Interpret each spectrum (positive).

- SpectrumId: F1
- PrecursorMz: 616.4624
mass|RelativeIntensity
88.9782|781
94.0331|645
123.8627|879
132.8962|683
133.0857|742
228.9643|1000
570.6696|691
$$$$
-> Best ion formula, uncertain: C30H66NO11+. A better scan would help confirm this. Much of the strong signal is not assigned to this ion. tR 1578 s. Collision energy 23.

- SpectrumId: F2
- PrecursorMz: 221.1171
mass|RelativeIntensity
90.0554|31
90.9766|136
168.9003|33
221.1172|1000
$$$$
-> Ion formula C13H17O3+; adduct and structure open. A better scan would help confirm this. tR 1581 s. Collision energy 23.

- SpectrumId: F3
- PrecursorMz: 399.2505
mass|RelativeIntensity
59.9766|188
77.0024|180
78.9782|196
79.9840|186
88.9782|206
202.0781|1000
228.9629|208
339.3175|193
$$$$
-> Best ion formula, uncertain: C18H40O7P+. A better scan would help confirm this. The spectrum may be mixed. tR 1574 s. Collision energy 23.

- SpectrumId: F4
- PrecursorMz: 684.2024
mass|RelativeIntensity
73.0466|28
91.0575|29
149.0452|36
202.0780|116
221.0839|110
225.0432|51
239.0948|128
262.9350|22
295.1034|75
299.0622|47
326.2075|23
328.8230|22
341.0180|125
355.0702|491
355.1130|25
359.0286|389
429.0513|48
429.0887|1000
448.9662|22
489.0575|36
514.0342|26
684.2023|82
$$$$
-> Reads as siloxane background ion. Confidence 0.95. tR 1575 s. Collision energy 23.

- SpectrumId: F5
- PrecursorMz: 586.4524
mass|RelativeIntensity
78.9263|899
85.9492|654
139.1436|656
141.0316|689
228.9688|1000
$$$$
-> Best ion formula, uncertain: C29H64NO10+. A better scan would help confirm this. Much of the strong signal is not assigned to this ion. tR 1580 s. Collision energy 23.

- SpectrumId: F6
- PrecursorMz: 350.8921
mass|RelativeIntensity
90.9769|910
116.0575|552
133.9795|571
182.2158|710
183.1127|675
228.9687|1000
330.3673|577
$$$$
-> Reads as inorganic or metal-containing ion. A better scan would help confirm this. Confidence 0.78. tR 1582 s. Collision energy 23.

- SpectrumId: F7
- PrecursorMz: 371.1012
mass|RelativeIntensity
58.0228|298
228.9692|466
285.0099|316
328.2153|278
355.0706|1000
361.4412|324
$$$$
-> Reads as siloxane background ion. A better scan would help confirm this. Confidence 0.93. tR 1577 s. Collision energy 23.

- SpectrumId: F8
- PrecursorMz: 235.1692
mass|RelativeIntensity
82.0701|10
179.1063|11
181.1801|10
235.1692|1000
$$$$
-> Best ion formula, uncertain: C15H23O2+. tR 1578 s. Collision energy 23.

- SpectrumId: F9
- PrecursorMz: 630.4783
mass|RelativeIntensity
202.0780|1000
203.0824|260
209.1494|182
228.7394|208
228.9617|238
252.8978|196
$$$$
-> Best ion formula, uncertain: C31H68NO11+. A better scan would help confirm this. Much of the strong signal is not assigned to this ion. tR 1574 s. Collision energy 23.

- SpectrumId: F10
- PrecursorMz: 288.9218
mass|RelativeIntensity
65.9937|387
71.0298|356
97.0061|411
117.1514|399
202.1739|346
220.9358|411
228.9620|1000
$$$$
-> Reads as inorganic or metal-containing ion. A better scan would help confirm this. Confidence 0.78. tR 1578 s. Collision energy 23.

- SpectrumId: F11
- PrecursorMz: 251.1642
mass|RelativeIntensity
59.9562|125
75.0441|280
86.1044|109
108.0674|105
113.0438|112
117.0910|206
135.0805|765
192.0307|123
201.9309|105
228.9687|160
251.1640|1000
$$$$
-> Ion formula C15H23O3+; adduct and structure open. A better scan would help confirm this. Confidence 0.93. tR 1582 s. Collision energy 23.
Fragment ions: 75.0441 C3H7O2+ loss of C12H16O | 117.0910 C6H13O2+ loss of C9H10O | 135.0805 C9H11O+ loss of C6H12O2 | 251.1640 C15H23O3+ (precursor)

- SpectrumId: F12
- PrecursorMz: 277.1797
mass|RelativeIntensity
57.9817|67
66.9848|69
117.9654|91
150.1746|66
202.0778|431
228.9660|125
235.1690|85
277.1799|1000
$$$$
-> Ion formula C17H25O3+; adduct and structure open. A better scan would help confirm this. tR 1574 s. Collision energy 23.

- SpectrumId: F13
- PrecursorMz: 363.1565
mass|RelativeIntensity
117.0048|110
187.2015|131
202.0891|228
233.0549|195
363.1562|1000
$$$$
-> Best ion formula, uncertain: C21H24NaO4+. Another ion of the same compound would help confirm this. tR 1582 s. Collision energy 23.

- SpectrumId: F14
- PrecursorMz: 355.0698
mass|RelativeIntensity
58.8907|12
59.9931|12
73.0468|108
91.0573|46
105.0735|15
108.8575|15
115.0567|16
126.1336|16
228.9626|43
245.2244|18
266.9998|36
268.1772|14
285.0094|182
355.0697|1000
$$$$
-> Reads as siloxane background ion. Confidence 0.95. tR 1572 s. Collision energy 23.

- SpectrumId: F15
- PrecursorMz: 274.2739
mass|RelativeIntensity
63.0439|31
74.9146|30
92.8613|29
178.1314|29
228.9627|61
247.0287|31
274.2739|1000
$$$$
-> Best ion formula, uncertain: C16H36NO2+. tR 1580 s. Collision energy 23.

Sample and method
Organism or sample type: Homo sapiens
Acquired on: Thermo Orbitrap Exploris 240
Preparation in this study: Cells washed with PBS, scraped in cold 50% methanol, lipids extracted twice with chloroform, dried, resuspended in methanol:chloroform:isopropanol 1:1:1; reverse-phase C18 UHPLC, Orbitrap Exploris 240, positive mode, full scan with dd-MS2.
This injection: strain: HFF-hTERT fibroblasts; material: cultured fibroblast cells; treatment: HCMV infection (TB40/E-GFP); time: 72 hours post infection
Title: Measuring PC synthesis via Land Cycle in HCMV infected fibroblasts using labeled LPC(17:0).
